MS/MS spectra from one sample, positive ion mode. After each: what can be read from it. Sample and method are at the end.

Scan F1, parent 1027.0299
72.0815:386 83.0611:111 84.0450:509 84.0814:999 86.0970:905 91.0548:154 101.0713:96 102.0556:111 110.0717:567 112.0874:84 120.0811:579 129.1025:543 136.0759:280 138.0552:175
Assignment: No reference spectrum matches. No confident formula. By mass alone: 120.0811 C8H10N+, 112.0874 C5H10N3+, 110.0717 C5H8N3+, 102.0556 C4H8NO2+, 101.0713 C4H9N2O+, 91.0548 C7H7+, 86.0970 C5H12N+, 84.0814 C5H10N+, 84.0450 C4H6NO+, 83.0611 C4H7N2+, 72.0815 C4H10N+. Often a marker: 120.0811 (phenylalanine immonium), 110.0717 (histidine immonium), 91.0548 (benzyl or tropylium); isomers are possible. Retention 159 s.

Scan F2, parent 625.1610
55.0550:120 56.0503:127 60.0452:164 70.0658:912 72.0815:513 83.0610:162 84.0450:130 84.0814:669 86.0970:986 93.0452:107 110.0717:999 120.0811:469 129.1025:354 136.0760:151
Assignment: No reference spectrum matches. No confident formula. By mass alone: 136.0760 C8H10NO+, 120.0811 C8H10N+, 110.0717 C5H8N3+, 93.0452 C5H5N2+, 86.0970 C5H12N+, 84.0814 C5H10N+, 84.0450 C4H6NO+, 83.0610 C4H7N2+, 72.0815 C4H10N+, 70.0658 C4H8N+, 60.0452 C2H6NO+, 56.0503 C3H6N+, 55.0550 C4H7+. Often a marker: 136.0760 (tyrosine immonium), 120.0811 (phenylalanine immonium), 110.0717 (histidine immonium); isomers are possible. Retention 146 s.

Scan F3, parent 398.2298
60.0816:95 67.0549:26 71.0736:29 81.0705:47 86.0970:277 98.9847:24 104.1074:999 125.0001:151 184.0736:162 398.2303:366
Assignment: Likely the lipid LPC 9:0 (C17H36NO7P, [M+H]+). Estimated probability 0.73. Retention 140 s.
Peaks:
m/z 398.2303 C17H37NO7P+ precursor
m/z 184.0736 C5H15NO4P+
m/z 125.0001 C2H6O4P+
m/z 104.1074 C5H14NO+
m/z 86.0970 C5H12N+
m/z 81.0705 C6H9+
m/z 60.0816 C3H10N+

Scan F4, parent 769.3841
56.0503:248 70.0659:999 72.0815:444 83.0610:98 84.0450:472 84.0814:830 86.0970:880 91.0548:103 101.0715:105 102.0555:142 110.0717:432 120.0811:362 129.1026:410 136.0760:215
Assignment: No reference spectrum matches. No confident formula. By mass alone: 129.1026 C6H13N2O+, 120.0811 C8H10N+, 110.0717 C5H8N3+, 102.0555 C4H8NO2+, 101.0715 C4H9N2O+, 91.0548 C7H7+, 86.0970 C5H12N+, 84.0814 C5H10N+, 84.0450 C4H6NO+, 83.0610 C4H7N2+, 72.0815 C4H10N+, 70.0659 C4H8N+, 56.0503 C3H6N+. Often a marker: 120.0811 (phenylalanine immonium), 110.0717 (histidine immonium), 86.0970 (leucine or isoleucine immonium); isomers are possible. Retention 152 s.

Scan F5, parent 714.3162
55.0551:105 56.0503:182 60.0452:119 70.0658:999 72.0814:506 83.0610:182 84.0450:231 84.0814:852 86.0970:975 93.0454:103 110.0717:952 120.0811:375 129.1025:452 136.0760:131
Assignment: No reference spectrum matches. Tentative formulas, best first: C43H44N3O7+ 0.09. By mass alone: 136.0760 C8H10NO+, 120.0811 C8H10N+, 110.0717 C5H8N3+, 93.0454 C5H5N2+, 86.0970 C5H12N+, 84.0814 C5H10N+, 84.0450 C4H6NO+, 83.0610 C4H7N2+, 72.0814 C4H10N+, 70.0658 C4H8N+, 60.0452 C2H6NO+, 56.0503 C3H6N+, 55.0551 C4H7+. Often a marker: 120.0811 (phenylalanine immonium), 110.0717 (histidine immonium), 86.0970 (leucine or isoleucine immonium); isomers are possible. Retention 357 s.

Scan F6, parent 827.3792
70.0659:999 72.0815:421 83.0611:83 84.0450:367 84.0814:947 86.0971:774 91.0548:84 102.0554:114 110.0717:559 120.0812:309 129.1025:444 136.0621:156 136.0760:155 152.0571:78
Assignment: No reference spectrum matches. No confident formula. By mass alone: 136.0760 C8H10NO+, 120.0812 C8H10N+, 110.0717 C5H8N3+, 102.0554 C4H8NO2+, 91.0548 C7H7+, 86.0971 C5H12N+, 84.0814 C5H10N+, 84.0450 C4H6NO+, 83.0611 C4H7N2+, 72.0815 C4H10N+, 70.0659 C4H8N+. Often a marker: 136.0760 (tyrosine immonium), 120.0812 (phenylalanine immonium), 110.0717 (histidine immonium); isomers are possible. Retention 147 s.

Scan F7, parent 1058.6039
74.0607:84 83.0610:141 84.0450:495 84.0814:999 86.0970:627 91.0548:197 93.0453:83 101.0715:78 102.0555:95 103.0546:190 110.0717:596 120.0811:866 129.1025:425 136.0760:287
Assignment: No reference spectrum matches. No confident formula. By mass alone: 120.0811 C8H10N+, 110.0717 C5H8N3+, 103.0546 C8H7+, 102.0555 C4H8NO2+, 101.0715 C4H9N2O+, 93.0453 C5H5N2+, 91.0548 C7H7+, 86.0970 C5H12N+, 84.0814 C5H10N+, 84.0450 C4H6NO+, 83.0610 C4H7N2+, 74.0607 C3H8NO+. Often a marker: 120.0811 (phenylalanine immonium), 110.0717 (histidine immonium), 91.0548 (benzyl or tropylium); isomers are possible. Retention 147 s.

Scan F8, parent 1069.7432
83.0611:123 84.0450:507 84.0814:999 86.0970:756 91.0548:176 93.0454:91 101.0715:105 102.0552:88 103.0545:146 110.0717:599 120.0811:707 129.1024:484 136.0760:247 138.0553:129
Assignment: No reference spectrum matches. No confident formula. By mass alone: 138.0553 C7H8NO2+, 120.0811 C8H10N+, 110.0717 C5H8N3+, 103.0545 C8H7+, 102.0552 C4H8NO2+, 101.0715 C4H9N2O+, 93.0454 C5H5N2+, 91.0548 C7H7+, 86.0970 C5H12N+, 84.0814 C5H10N+, 84.0450 C4H6NO+, 83.0611 C4H7N2+. Often a marker: 120.0811 (phenylalanine immonium), 110.0717 (histidine immonium), 91.0548 (benzyl or tropylium); isomers are possible. Retention 357 s.

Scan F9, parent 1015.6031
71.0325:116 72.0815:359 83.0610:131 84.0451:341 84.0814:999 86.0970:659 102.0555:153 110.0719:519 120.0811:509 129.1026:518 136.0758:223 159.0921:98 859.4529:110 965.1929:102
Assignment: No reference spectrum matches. No confident formula. By mass alone: 159.0921 C10H11N2+, 129.1026 C6H13N2O+, 120.0811 C8H10N+, 110.0719 C5H8N3+, 102.0555 C4H8NO2+, 86.0970 C5H12N+, 84.0814 C5H10N+, 84.0451 C4H6NO+, 83.0610 C4H7N2+, 72.0815 C4H10N+. Often a marker: 120.0811 (phenylalanine immonium), 110.0719 (histidine immonium), 86.0970 (leucine or isoleucine immonium); isomers are possible. Retention 363 s.

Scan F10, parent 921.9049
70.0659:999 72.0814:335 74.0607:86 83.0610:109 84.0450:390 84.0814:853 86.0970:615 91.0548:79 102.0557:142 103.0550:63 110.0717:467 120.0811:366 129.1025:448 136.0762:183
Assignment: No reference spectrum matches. No confident formula. By mass alone: 136.0762 C8H10NO+, 120.0811 C8H10N+, 110.0717 C5H8N3+, 103.0550 C8H7+, 102.0557 C4H8NO2+, 91.0548 C7H7+, 86.0970 C5H12N+, 84.0814 C5H10N+, 84.0450 C4H6NO+, 83.0610 C4H7N2+, 74.0607 C3H8NO+, 72.0814 C4H10N+, 70.0659 C4H8N+. Often a marker: 136.0762 (tyrosine immonium), 120.0811 (phenylalanine immonium), 110.0717 (histidine immonium); isomers are possible. Retention 148 s.

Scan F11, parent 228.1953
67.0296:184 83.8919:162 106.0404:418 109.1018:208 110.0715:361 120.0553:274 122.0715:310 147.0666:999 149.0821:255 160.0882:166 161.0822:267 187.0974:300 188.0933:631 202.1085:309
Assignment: Ion formula probably C13H26NO2+. Some main peaks are unassigned, so the spectrum may be mixed. Retention 320 s.

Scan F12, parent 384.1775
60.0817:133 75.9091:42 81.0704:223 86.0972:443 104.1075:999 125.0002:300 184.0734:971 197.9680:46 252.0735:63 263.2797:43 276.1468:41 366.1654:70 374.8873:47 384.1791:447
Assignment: Tentatively the lipid LPC 7:1;O (C15H30NO8P, [M+H]+). Estimated probability 0.84. Retention 89 s.
Peaks:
m/z 384.1791 C15H31NO8P+ precursor
m/z 184.0734 C5H15NO4P+
m/z 125.0002 C2H6O4P+
m/z 104.1075 C5H14NO+
m/z 86.0972 C5H12N+
m/z 81.0704 C6H9+
m/z 60.0817 C3H10N+

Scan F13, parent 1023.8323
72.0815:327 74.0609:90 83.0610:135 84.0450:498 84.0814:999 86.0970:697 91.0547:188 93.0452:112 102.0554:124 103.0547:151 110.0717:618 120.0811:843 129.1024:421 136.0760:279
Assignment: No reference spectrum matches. No confident formula. By mass alone: 136.0760 C8H10NO+, 120.0811 C8H10N+, 110.0717 C5H8N3+, 103.0547 C8H7+, 102.0554 C4H8NO2+, 93.0452 C5H5N2+, 91.0547 C7H7+, 86.0970 C5H12N+, 84.0814 C5H10N+, 84.0450 C4H6NO+, 83.0610 C4H7N2+, 74.0609 C3H8NO+, 72.0815 C4H10N+. Often a marker: 136.0760 (tyrosine immonium), 120.0811 (phenylalanine immonium), 110.0717 (histidine immonium); isomers are possible. Retention 148 s.

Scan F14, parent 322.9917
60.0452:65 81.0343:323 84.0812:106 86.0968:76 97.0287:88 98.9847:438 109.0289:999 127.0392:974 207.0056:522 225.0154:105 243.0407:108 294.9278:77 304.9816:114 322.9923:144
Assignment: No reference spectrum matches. No confident formula. Losses from the precursor: H3PO4 to 225.0154. By mass alone: 109.0289 C6H5O2+, 97.0287 C5H5O2+, 86.0968 C5H12N+, 84.0812 C5H10N+, 81.0343 C5H5O+, 60.0452 C2H6NO+. Retention 56 s.

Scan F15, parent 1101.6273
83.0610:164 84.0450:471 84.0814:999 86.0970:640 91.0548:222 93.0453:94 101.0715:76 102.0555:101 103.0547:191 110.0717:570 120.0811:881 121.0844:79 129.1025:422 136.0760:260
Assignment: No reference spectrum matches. No confident formula. By mass alone: 120.0811 C8H10N+, 110.0717 C5H8N3+, 103.0547 C8H7+, 102.0555 C4H8NO2+, 101.0715 C4H9N2O+, 93.0453 C5H5N2+, 91.0548 C7H7+, 86.0970 C5H12N+, 84.0814 C5H10N+, 84.0450 C4H6NO+, 83.0610 C4H7N2+. Often a marker: 120.0811 (phenylalanine immonium), 110.0717 (histidine immonium), 91.0548 (benzyl or tropylium); isomers are possible. Retention 148 s.

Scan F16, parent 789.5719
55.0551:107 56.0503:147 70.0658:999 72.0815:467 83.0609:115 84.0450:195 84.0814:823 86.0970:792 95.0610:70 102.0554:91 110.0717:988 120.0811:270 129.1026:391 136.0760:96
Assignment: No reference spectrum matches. No confident formula. By mass alone: 136.0760 C8H10NO+, 129.1026 C6H13N2O+, 120.0811 C8H10N+, 110.0717 C5H8N3+, 102.0554 C4H8NO2+, 95.0610 C5H7N2+, 86.0970 C5H12N+, 84.0814 C5H10N+, 84.0450 C4H6NO+, 83.0609 C4H7N2+, 72.0815 C4H10N+, 70.0658 C4H8N+, 56.0503 C3H6N+, 55.0551 C4H7+. Often a marker: 120.0811 (phenylalanine immonium), 110.0717 (histidine immonium), 86.0970 (leucine or isoleucine immonium); isomers are possible. Retention 365 s.

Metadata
Source: Mus musculus
Acquired on: Q Exactive Plus
Preparation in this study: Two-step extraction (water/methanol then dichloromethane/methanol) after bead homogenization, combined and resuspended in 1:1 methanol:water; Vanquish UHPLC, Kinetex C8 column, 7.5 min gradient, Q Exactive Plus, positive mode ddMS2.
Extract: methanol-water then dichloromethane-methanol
Material: lung tissue
Latitude and longitude as deposited: 35.19 N, 97.44 W
Health: influenza
Method: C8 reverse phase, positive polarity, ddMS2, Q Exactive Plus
Treatment: influenza A virus infection
Study: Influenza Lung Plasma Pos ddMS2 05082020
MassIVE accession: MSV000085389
